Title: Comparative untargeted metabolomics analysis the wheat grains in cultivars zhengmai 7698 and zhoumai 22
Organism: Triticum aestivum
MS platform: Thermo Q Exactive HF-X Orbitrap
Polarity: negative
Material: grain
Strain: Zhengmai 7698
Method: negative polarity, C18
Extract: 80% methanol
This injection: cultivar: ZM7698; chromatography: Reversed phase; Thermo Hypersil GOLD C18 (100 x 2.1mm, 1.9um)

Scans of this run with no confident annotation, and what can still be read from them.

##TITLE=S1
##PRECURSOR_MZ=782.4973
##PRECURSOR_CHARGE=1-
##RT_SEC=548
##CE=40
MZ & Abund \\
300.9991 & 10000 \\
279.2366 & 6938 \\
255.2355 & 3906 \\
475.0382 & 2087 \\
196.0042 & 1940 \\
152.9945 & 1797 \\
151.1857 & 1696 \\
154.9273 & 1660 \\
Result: Tentative composition C42H73NO10P-. This scan alone may not settle the call. Some main peaks are unassigned, so the spectrum may be mixed.

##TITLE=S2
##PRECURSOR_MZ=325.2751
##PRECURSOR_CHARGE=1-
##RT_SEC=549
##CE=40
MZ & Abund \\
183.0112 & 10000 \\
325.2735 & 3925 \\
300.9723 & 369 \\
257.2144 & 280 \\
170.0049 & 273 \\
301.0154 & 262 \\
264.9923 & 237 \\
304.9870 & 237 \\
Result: Tentative composition C20H37O3-. This scan alone may not settle the call. The spectrum may be mixed.

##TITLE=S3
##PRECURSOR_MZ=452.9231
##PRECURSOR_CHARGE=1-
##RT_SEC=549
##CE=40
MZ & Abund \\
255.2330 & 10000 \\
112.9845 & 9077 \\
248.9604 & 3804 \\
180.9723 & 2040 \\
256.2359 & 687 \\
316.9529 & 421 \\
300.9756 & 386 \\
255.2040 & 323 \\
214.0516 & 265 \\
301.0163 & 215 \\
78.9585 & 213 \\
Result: Reads as inorganic or metal-containing ion.
